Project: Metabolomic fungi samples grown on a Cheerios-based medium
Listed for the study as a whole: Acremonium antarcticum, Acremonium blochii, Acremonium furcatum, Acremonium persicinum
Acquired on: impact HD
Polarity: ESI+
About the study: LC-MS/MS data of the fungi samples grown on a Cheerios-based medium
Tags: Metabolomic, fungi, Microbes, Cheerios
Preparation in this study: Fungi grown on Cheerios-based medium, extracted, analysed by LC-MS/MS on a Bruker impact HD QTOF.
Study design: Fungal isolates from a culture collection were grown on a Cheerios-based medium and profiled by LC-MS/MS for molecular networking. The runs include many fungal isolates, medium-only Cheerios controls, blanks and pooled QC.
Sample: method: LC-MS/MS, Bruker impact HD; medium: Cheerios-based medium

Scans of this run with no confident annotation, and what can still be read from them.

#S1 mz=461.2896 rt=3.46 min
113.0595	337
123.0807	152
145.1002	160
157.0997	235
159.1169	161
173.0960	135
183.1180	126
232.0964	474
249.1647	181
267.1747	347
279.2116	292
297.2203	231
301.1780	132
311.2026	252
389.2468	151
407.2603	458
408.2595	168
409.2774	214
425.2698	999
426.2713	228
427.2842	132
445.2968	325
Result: Likely formula C27H40O6 ([M+H]+, ion C27H41O6+).

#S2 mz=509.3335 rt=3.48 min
84.0807	471	C5H10N+
158.1538	161	C9H20NO+
165.1018	131	C9H13N2O+
193.0977	105
194.1906	78	C13H24N+
212.2004	69	C13H26NO+
225.1230	999	C11H17N2O3+
226.1264	123
251.2114	327	C15H27N2O+
269.2223	153	C15H29N2O2+
296.1966	350	C15H26N3O3+
306.1830	394	C18H26O4+•
324.1904	158	C16H26N3O4+
325.1945	69
374.2440	196
382.2675	85
392.2537	158	C21H34N3O4+
410.2656	75
463.3260	148	C25H43N4O4+
481.3387	340	C25H45N4O5+
482.3416	99
509.3312	215	C26H45N4O6+ precursor
Result: Likely formula C26H44N4O6 ([M+H]+, ion C26H45N4O6+). Estimated probability 0.73.

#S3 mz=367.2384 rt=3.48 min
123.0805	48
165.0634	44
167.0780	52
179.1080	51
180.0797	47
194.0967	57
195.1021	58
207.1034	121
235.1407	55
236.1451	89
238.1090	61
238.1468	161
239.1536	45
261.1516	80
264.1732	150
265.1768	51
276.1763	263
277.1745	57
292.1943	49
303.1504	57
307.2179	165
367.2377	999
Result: Composition C23H31N2O2+; not identified further. This scan alone may not settle the call.

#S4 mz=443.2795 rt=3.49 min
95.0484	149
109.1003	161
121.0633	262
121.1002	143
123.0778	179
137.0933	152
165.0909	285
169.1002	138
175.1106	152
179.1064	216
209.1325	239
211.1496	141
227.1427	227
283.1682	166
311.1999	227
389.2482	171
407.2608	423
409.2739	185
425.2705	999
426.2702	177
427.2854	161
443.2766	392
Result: Best ion formula, uncertain: C27H39O5+.

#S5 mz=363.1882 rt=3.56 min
97.0664	38
161.0973	33
182.1224	51
216.1015	117
249.1175	52
250.1043	999	C11H17NNaO4+
251.1080	74
252.1098	72
277.1398	33
363.1885	399	C17H28N2NaO5+ precursor
Result: Best ion formula, uncertain: C17H28N2NaO5+. This ion alone may not settle the call. Estimated probability 0.84.

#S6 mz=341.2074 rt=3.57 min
82.0289	53	C4H4NO+
114.0543	253	C5H8NO2+
122.0955	30
126.0544	154	C6H8NO2+
150.0910	70	C9H12NO+
182.1173	999	C10H16NO2+
183.1207	107
285.0391	275
286.0433	44
313.0705	65
323.0548	238
324.0590	50
Result: Best ion formula, uncertain: C17H29N2O5+. Estimated probability 0.86.

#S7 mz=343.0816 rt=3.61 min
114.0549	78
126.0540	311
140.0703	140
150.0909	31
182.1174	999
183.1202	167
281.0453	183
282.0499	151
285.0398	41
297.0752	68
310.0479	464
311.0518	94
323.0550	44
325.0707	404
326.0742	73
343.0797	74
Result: Best ion formula, uncertain: C18H15O7+. Some main peaks are unassigned, so the spectrum may be mixed.

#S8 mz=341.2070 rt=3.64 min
108.0438	41	C6H6NO+
114.0543	56	C5H8NO2+
126.0547	440	C6H8NO2+
140.0704	245	C7H10NO2+
150.0908	45	C9H12NO+
182.1173	999	C10H16NO2+
183.1204	102
281.0446	38
310.0470	95
325.0713	110
Result: Best ion formula, uncertain: C17H29N2O5+. Estimated probability 0.90.

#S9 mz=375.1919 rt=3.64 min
82.0294	58	C4H4NO+
91.0549	38
109.0646	46	C7H9O+
114.0544	187	C5H8NO2+
121.1008	50	C9H13+
122.0997	33
123.0790	54
126.0545	112	C6H8NO2+
135.0793	48	C9H11O+
139.1136	31
150.0888	45
151.0375	33
165.1247	54
180.1004	35
182.0572	120	C9H10O4+•
182.1172	999	C10H16NO2+
183.1217	93
184.0754	76	C12H10NO+
193.0510	72
214.0861	121	C13H12NO2+
238.1824	33
277.2185	46
Result: Best ion formula, uncertain: C20H27N2O5+. Estimated probability 0.69.

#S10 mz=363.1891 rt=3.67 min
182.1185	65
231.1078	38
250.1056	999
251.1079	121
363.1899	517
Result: Likely formula C17H28N2O5 ([M+Na]+, ion C17H28N2NaO5+).

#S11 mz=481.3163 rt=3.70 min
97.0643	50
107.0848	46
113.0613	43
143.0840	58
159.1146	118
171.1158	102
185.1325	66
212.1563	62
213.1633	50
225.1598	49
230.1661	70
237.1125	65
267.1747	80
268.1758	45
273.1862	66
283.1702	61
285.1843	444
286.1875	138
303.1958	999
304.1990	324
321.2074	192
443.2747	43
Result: Best ion formula, uncertain: C27H45O7+. This ion alone may not settle the call.

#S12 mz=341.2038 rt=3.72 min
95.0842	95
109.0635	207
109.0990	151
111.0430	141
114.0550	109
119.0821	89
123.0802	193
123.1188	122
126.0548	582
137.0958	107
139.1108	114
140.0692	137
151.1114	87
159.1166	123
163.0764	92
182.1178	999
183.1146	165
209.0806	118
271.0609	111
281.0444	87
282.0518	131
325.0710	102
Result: Low-mass fragments fit 159.1166 C12H15+, 137.0958 C9H13O+, 126.0548 C6H8NO2+, 114.0550 C5H8NO2+. No formula scored well. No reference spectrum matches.

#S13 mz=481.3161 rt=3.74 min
113.0604	284	C6H9O2+
123.0795	182
145.1014	235	C11H13+
159.1172	230	C12H15+
171.1145	154
173.1311	131	C13H17+
185.1291	133
187.1463	128
199.1478	154	C15H19+
202.0522	142
231.1378	142	C15H19O2+
267.1735	221
285.1842	754
286.1888	218
303.1956	999	C19H27O3+
304.2029	285	C19H28O3+•
315.2318	230	C21H31O2+
316.2353	159
443.2816	259
445.2953	274	C27H41O5+
463.3073	190
481.3156	223	C27H45O7+ precursor
Result: Best ion formula, uncertain: C27H45O7+. This ion alone may not settle the call. Estimated probability 0.67.

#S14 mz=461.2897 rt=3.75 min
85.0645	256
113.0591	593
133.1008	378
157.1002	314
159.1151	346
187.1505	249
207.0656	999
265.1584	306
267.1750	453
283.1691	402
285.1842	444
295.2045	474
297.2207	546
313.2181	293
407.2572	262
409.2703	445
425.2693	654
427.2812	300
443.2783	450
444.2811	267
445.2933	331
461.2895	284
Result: Best ion formula, uncertain: C27H41O6+.

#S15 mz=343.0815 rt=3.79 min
228.0426	48
244.0371	41
256.0347	57
257.0445	168	C14H9O5+
259.0606	128
271.0600	673	C15H11O5+
272.0623	93
281.0443	287	C16H9O5+
282.0519	281	C16H10O5+•
283.0583	46
285.0765	64
297.0752	154	C17H13O5+
298.0806	40
299.0555	113	C16H11O6+
300.0616	50
310.0472	999	C17H10O6+•
311.0519	217
315.0853	138	C17H15O6+
325.0711	826	C18H13O6+
326.0735	215
328.0587	72
343.0818	948	C18H15O7+ precursor
Result: Tentatively Hydroxydihydrosterigmatocystin, COc1cc2c(c3oc4cccc(O)c4c(=O)c13)C1CC(O)OC1O2 or a related isomer (C18H14O7, [M+H]+). Estimated probability 0.50.

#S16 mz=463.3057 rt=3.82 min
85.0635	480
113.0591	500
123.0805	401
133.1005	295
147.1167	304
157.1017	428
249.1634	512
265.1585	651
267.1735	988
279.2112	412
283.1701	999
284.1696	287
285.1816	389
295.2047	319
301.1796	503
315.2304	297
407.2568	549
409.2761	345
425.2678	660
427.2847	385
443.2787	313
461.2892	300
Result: Best ion formula, uncertain: C27H43O6+.

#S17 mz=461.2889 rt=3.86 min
107.0844	67	C8H11+
113.0600	66	C6H9O2+
123.0801	114
171.1167	61	C13H15+
175.1124	62
177.0541	91	C10H9O3+
207.0654	999	C11H11O4+
208.0696	101
265.1576	156
267.1754	73
283.1703	179
285.1838	130	C19H25O2+
295.2060	100	C21H27O+
311.2016	79
313.2160	67	C21H29O2+
407.2581	162	C27H35O3+
408.2624	75
417.1897	114
423.2582	100
425.2686	145	C27H37O4+
426.2713	67
443.2775	59	C27H39O5+
Result: Best ion formula, uncertain: C27H41O6+. Estimated probability 0.82.

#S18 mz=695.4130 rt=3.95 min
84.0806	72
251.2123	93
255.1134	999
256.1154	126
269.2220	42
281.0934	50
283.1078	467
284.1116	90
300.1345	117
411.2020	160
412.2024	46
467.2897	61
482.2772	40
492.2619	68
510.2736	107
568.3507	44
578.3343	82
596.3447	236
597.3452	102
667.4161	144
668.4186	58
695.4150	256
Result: Losses from the precursor: CO to 667.4161. Low-mass fragments fit 84.0806 C5H10N+. No formula scored well. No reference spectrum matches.

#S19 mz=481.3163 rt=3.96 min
85.0643	54	C5H9O+
113.0593	65	C6H9O2+
143.0857	54	C11H11+
145.1008	71	C11H13+
159.1161	99	C12H15+
171.1170	95	C13H15+
185.1325	68	C14H17+
191.1057	47	C12H15O2+
225.1639	58	C17H21+
255.1741	58	C18H23O+
267.1749	85
273.1861	62
285.1858	421
286.1889	100
303.1957	999	C19H27O3+
304.1986	193
315.2325	79
321.2075	151
427.2850	45
445.2956	80
463.3074	116
481.3150	46	C27H45O7+ precursor
Result: Likely formula C27H44O7 ([M+H]+, ion C27H45O7+). Likely class: Steroids and steroid derivatives. Estimated probability 0.90.

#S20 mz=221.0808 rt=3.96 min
149.0590	53	C9H9O2+
163.0390	44	C9H7O3+
177.0550	298	C10H9O3+
178.0615	346	C10H10O3+•
179.0666	42
188.0455	60
205.0508	77
206.0572	976	C11H10O4+•
207.0586	68
221.0811	999	C12H13O4+ precursor
Result: Likely Eugenitin, COc1cc2oc(C)cc(=O)c2c(O)c1C or a close isomer (C12H12O4, [M+H]+). Estimated probability 0.78.
Chance of each structure for C12H12O4 [M+H]+: 31% Eugenitin, COc1cc2oc(C)cc(=O)c2c(O)c1C; 6% 2,6-dimethyl-5-methoxyl-7-hydroxylchromone, COc1c(C)c(O)cc2oc(C)cc(=O)c12; 4% Isoeugenitin, COc1cc(O)c2c(=O)cc(C)oc2c1C; 59% none of these

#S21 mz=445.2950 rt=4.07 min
97.0645	197	C6H9O+
113.0586	101	C6H9O2+
143.0850	188	C11H11+
161.1320	276	C12H17+
171.1161	87	C13H15+
175.1122	114	C12H15O+
177.1270	88	C12H17O+
207.0647	262	C11H11O4+
209.1307	85
249.1641	120
267.1743	999	C19H23O+
268.1785	211
285.1856	419
286.1882	88
297.2209	317	C21H29O+
351.2329	200
369.2453	84
391.2643	196
409.2750	298
427.2844	268	C27H39O4+
428.2877	82
445.2953	566	C27H41O5+ precursor
Result: Likely formula C27H40O5 ([M+H]+, ion C27H41O5+). Estimated probability 0.84.

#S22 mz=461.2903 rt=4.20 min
85.0649	326	C5H9O+
113.0593	546	C6H9O2+
171.1155	334	C13H15+
173.0973	186
247.1494	219
265.1599	999
266.1608	197
283.1690	891	C19H23O2+
284.1740	245
293.1904	153
295.2058	825	C21H27O+
296.2102	323
313.2164	739	C21H29O2+
314.2193	149
349.2176	164
389.2473	284	C27H33O2+
407.2585	878	C27H35O3+
408.2621	323
425.2700	809
426.2721	281
443.2818	387
461.2896	234	C27H41O6+ precursor
Result: Composition C27H41O6+; not identified further. This scan alone may not settle the call. Estimated probability 0.96.
